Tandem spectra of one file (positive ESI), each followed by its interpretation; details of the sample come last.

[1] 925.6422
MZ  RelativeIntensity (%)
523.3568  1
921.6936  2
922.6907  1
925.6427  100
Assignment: Tentative composition C46H94NaO16+. Another ion of the same compound would help confirm this. RT 7.6 min.

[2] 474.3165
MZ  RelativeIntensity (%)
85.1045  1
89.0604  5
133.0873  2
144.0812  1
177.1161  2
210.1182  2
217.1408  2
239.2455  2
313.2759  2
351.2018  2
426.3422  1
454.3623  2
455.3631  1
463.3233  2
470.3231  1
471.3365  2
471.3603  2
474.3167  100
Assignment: By mass alone: 144.0812 C10H10N+, 89.0604 C4H9O2+. Possible markers: 89.0604 (polyethylene glycol unit). RT 7.6 min.

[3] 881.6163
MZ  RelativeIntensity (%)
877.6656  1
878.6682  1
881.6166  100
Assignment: Tentative composition C44H90NaO15+. Another ion of the same compound would help confirm this. RT 7.6 min.

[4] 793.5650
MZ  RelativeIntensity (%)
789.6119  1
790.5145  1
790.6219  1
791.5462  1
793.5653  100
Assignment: Tentative composition C40H82NaO13+. Another ion of the same compound would help confirm this. RT 7.6 min.

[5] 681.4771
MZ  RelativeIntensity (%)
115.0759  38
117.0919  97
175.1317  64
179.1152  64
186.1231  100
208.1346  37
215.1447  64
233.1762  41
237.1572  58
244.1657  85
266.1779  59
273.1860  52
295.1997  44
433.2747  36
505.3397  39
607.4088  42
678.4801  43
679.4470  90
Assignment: By mass alone: 117.0919 C6H13O2+, 115.0759 C6H11O2+. RT 7.6 min.

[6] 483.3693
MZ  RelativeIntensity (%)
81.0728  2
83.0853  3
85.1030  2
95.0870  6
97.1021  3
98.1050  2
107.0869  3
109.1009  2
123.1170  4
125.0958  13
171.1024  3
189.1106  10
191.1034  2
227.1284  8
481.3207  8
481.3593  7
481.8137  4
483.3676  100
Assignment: Tentative composition C28H51O6+. A better scan would help confirm this. RT 7.6 min.

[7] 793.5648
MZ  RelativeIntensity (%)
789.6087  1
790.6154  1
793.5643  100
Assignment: Tentative composition C40H82NaO13+. Another ion of the same compound would help confirm this. RT 7.6 min.

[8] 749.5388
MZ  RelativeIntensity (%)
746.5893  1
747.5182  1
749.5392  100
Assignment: Tentative composition C38H78NaO12+. Another ion of the same compound would help confirm this. RT 7.6 min.

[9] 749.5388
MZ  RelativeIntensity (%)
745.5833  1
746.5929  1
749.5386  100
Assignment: Tentative composition C38H78NaO12+. Another ion of the same compound would help confirm this. RT 7.6 min.

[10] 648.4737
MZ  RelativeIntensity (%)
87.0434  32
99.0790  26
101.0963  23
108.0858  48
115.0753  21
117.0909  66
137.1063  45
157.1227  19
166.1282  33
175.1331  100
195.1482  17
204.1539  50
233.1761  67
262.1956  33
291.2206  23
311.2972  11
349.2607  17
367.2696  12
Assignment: By mass alone: 157.1227 C9H17O2+, 115.0753 C6H11O2+, 101.0963 C6H13O+, 87.0434 C4H7O2+. RT 7.6 min.

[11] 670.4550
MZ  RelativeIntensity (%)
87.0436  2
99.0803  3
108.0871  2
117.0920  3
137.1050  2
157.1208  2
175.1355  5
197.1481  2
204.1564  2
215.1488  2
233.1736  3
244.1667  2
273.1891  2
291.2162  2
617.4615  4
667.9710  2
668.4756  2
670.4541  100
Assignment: By mass alone: 87.0436 C4H7O2+. RT 7.7 min.

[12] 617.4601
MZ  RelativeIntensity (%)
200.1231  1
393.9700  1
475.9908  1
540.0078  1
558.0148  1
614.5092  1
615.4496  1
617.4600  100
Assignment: Tentative composition C32H66NaO9+. Another ion of the same compound would help confirm this. RT 7.7 min.

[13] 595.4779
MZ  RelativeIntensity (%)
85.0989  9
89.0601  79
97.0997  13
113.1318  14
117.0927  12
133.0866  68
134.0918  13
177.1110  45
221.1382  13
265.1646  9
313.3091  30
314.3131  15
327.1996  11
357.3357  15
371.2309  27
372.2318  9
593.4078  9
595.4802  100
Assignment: Likely formula C32H66O9 ([M+H]+, ion C32H67O9+). A better scan would help confirm this. RT 7.7 min.
Candidates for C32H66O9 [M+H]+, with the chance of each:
- CCCCCCCCCCCCCCCCOCCOCCOCCOCCOCCOCCOCCOCCO 31%
- CC(C)(C)OCCCCCCCCCCCCCCOCCOCCOCCOCCOCCOCCOCCO 4%
- something else 65%
Assigned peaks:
- 595.4802: C32H67O9+ (precursor)
- 357.3357: C22H45O3+
- 313.3091: C20H41O2+
- 265.1646: C12H25O6+
- 113.1318: C8H17+

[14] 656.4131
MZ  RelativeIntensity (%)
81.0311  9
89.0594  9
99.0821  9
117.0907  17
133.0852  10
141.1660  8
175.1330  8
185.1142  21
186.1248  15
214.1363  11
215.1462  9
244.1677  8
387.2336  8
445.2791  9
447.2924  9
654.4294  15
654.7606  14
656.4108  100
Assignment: By mass alone: 89.0594 C4H9O2+. Possible markers: 89.0594 (polyethylene glycol unit). RT 7.7 min.

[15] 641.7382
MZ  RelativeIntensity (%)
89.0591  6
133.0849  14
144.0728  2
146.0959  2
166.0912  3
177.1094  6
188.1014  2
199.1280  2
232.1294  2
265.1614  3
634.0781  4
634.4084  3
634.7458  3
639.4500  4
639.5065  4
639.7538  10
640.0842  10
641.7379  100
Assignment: By mass alone: 146.0959 C10H12N+, 89.0591 C4H9O2+. Possible markers: 89.0591 (polyethylene glycol unit). RT 7.7 min.
